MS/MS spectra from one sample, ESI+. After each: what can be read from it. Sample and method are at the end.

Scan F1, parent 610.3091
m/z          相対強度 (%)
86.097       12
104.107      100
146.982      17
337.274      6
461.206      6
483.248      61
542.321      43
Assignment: Low-mass fragments fit 104.107 C5H14NO+, 86.097 C5H12N+. Commonly read as 104.107 (choline), though other structures fit. No confident formula. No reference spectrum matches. Observed at 302 s.

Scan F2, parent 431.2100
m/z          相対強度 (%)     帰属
83.061       7            C4H7N2+
84.044       7            C4H6NO+
85.028       7            C4H5O2+
86.096       12           C5H12N+
95.060       13           C5H7N2+
102.055      22           C4H8NO2+
110.071      46           C5H8N3+
124.087      13           C6H10N3+
136.076      20           C8H10NO+
152.082      100          C7H10N3O+
165.055      16           C9H9O3+
180.077      9            C8H10N3O2+
182.081      52           C9H12NO3+
188.083      13           C10H10N3O+
198.087      9            C8H12N3O3+
216.076      7            C11H10N3O2+
218.093      10           C11H12N3O2+
223.107      11           C11H15N2O3+
236.103      21           C11H14N3O3+ (loss of C7H17NO5)
247.108      14
247.155      21
251.150      8            C12H19N4O2+ (loss of C6H12O6)
264.098      14           C14H16O5+•
269.114      30           C12H17N2O5+ (loss of C6H14N2O3)
269.160      28
275.150      6            C13H23O6+ (loss of C5H8N4O2)
293.112      19
293.160      31
311.123      16           C14H19N2O6+ (loss of C4H12N2O2)
311.170      82
334.173      6
347.123      10
347.171      19
359.170      8
377.182      19           C18H25N4O5+ (loss of 3 H2O)
395.193      48           C18H27N4O6+ (loss of 2 H2O)
Assignment: Tentative composition C18H31N4O8+. Estimated probability 0.56. Observed at 41 s.

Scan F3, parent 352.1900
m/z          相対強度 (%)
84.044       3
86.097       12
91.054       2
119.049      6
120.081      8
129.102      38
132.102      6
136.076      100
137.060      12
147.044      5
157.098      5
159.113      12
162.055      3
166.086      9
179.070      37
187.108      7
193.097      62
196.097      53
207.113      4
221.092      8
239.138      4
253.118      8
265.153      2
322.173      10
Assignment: Low-mass fragments fit 120.081 C8H10N+, 86.097 C5H12N+. No confident formula. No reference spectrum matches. Observed at 126 s.

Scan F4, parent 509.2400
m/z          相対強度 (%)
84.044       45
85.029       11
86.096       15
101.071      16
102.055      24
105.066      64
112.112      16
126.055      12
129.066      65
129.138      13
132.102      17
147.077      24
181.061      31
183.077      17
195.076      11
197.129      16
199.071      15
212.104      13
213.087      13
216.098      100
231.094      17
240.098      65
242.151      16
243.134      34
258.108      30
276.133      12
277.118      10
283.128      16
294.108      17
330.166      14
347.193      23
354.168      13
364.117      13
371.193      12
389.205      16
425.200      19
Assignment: Low-mass fragments fit 129.138 C7H17N2+, 112.112 C7H14N+, 102.055 C4H8NO2+, 101.071 C4H9N2O+, 86.096 C5H12N+, 85.029 C4H5O2+, 84.044 C4H6NO+. Commonly read as 86.096 (leucine or isoleucine immonium), 84.044 (glutamate or glutamine fragment), though other structures fit. No confident formula. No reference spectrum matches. Observed at 91 s.

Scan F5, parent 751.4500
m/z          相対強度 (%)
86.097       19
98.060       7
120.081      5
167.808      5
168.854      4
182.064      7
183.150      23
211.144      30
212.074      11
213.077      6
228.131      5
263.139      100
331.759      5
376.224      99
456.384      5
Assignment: Low-mass fragments fit 120.081 C8H10N+, 86.097 C5H12N+. Commonly read as 86.097 (leucine or isoleucine immonium), though other structures fit. No confident formula. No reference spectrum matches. Observed at 159 s.

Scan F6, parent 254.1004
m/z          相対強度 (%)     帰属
87.044       56           C4H7O2+ (loss of C6H10NNaO3)
101.060      5            C5H9O2+ (loss of C5H8NNaO3)
112.016      3
172.097      100          C8H14NO3+ (loss of C2H3NaO2)
186.112      8            C9H16NO3+ (loss of CHNaO2)
194.079      4            C8H13NNaO3+ (loss of C2H4O2)
208.133      6
254.100      22           C10H17NNaO5+ (precursor)
Assignment: [M+Na]+ of C10H17NO5; best candidate, uncertain: 2-[acetyl(2-acetyloxyethyl)amino]ethyl acetate, CC(=O)OCCN(CCOC(C)=O)C(C)=O. Likely class: Carboxylic acids and derivatives. Estimated probability 0.65. Observed at 222 s.
Structure candidates for C10H17NO5 [M+Na]+, most likely first: 2-[acetyl(2-acetyloxyethyl)amino]ethyl acetate, CC(=O)OCCN(CCOC(C)=O)C(C)=O, p=0.65; something else, p=0.35

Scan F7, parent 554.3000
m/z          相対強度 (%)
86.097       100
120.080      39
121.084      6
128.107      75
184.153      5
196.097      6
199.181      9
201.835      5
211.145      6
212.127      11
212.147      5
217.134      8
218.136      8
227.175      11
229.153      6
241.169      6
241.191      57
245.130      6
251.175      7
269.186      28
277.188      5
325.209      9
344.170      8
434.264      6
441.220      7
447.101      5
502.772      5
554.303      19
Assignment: Low-mass fragments fit 120.080 C8H10N+, 86.097 C5H12N+. Commonly read as 120.080 (phenylalanine immonium), 86.097 (leucine or isoleucine immonium), though other structures fit. No confident formula. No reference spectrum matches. Observed at 193 s.

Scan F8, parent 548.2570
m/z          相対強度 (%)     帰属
84.045       1
86.097       9            C5H12N+
113.867      1
120.080      3            C8H10N+
198.089      2            C11H13NNaO+
261.158      2
315.167      7
327.131      5            C16H20N2NaO4+
341.147      2            C17H22N2NaO4+
369.179      2            C19H26N2NaO4+ (loss of C6H13NO5)
370.184      2
386.205      35           C19H29N3NaO4+ (loss of C6H10O5)
398.206      7
428.215      29
435.257      2
512.239      2
548.259      100          C25H39N3NaO9+ (precursor)
Assignment: Ion C25H39N3NaO9+, likely [M+Na]+ of C25H39N3O9; structure open. Estimated probability 0.85. Observed at 170 s.

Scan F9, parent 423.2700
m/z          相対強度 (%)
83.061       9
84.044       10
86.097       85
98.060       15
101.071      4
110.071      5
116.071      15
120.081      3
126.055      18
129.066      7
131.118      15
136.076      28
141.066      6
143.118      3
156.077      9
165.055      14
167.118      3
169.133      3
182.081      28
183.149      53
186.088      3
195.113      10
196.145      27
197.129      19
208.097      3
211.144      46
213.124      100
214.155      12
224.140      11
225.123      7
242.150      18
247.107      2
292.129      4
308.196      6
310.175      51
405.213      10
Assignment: Low-mass fragments fit 141.066 C6H9N2O2+, 116.071 C5H10NO2+, 86.097 C5H12N+, 84.044 C4H6NO+, 83.061 C4H7N2+. Commonly read as 86.097 (leucine or isoleucine immonium), though other structures fit. Tentative formulas, best first: C19H39N2O8+ 0.10. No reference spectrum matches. Observed at 114 s.

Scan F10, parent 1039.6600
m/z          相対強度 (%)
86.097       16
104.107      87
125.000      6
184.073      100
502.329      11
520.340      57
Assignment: Low-mass fragments fit 104.107 C5H14NO+, 86.097 C5H12N+. Commonly read as 104.107 (choline), though other structures fit. No confident formula. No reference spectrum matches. Observed at 303 s.

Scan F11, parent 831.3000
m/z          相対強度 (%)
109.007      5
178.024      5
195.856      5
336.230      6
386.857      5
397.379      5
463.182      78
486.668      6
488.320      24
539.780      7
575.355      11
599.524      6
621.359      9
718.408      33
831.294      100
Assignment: Tentative composition C41H48N2NaO15+. This ion alone may not settle the call. Estimated probability 0.57. Observed at 201 s.

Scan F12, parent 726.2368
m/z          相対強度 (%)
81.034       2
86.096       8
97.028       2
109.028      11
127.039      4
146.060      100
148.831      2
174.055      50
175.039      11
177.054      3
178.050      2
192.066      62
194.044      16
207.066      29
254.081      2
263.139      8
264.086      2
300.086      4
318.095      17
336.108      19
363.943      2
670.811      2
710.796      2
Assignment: Low-mass fragments fit 86.096 C5H12N+. Tentative formulas, best first: C29H45NO18P+ 0.18. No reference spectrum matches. Observed at 167 s.

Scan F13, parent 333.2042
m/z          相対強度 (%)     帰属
81.070       13           C6H9+
84.879       7
94.074       7
95.086       6            C7H11+
109.101      11           C8H13+
131.135      6
135.117      8            C10H15+ (loss of C10H14O4)
268.778      6
279.231      9
333.205      100          C20H29O4+ (precursor)
Assignment: Tentative composition C20H29O4+. This scan alone may not settle the call. Estimated probability 0.74. Observed at 263 s.

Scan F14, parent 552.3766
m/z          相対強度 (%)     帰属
86.097       65           C5H12N+
98.060       7            C5H8NO+
110.071      14           C5H8N3+
116.071      29           C5H10NO2+
120.081      7            C8H10N+
126.055      8            C6H8NO2+
152.071      3
164.107      16           C10H14NO+
180.101      3
183.149      77           C10H19N2O+
194.118      18           C11H16NO2+
199.180      13           C11H23N2O+
211.144      100          C11H19N2O2+
212.128      20           C11H18NO3+
213.124      11           C10H17N2O3+
227.175      9            C12H23N2O2+
229.155      13           C11H21N2O3+
230.139      40
243.112      2
261.160      21           C15H21N2O2+
277.154      17           C15H21N2O3+
289.154      4
291.170      11           C16H23N2O3+
296.232      2
309.182      19           C16H25N2O4+
324.228      58           C17H30N3O3+
326.207      22           C16H28N3O4+
403.189      3
409.318      18           C22H41N4O3+ (loss of C6H9NO3)
437.313      30           C23H41N4O4+ (loss of C5H9NO2)
439.296      5            C27H39N2O3+ (loss of CH11N3O3)
468.249      44
498.262      14
516.269      32
534.278      2
552.374      11           C28H50N5O6+ (precursor)
Assignment: Ion C28H50N5O6+, likely [M+H]+ of C28H49N5O6; structure open. This scan alone may not settle the call. Estimated probability 0.84. Observed at 172 s.
Structure candidates for C28H49N5O6 [M+H]+, most likely first: CC(C)CC(N)C(=O)N1CCCC1C(=O)NC(CC(C)C)C(=O)N1CCCC1C(=O)NC(CC(C)C)C(=O)O, p=0.26; CCC(C)C(N)C(=O)N1CCCC1C(=O)NC(C(=O)N1CCCC1C(=O)NC(C(=O)O)C(C)CC)C(C)CC (in silico), p=0.08; something else, p=0.66

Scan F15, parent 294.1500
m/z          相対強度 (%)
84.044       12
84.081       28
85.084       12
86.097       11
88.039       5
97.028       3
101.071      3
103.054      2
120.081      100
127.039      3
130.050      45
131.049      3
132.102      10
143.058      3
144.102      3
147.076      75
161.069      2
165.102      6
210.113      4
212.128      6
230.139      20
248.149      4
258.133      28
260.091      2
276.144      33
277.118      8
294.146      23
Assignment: Low-mass fragments fit 130.050 C5H8NO3+, 120.081 C8H10N+, 88.039 C3H6NO2+, 86.097 C5H12N+, 84.081 C5H10N+, 84.044 C4H6NO+. Commonly read as 120.081 (phenylalanine immonium), 84.081 (lysine or pipecolate immonium), though other structures fit. No confident formula. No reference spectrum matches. Observed at 30 s.

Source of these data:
Organism or sample type: Zea mays, Bacillus subtilis
MS platform: Q-Exactive
Preparation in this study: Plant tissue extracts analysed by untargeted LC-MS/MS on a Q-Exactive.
Time: time point T2
Material: seed
Data set: Corn Time Laps II
Repository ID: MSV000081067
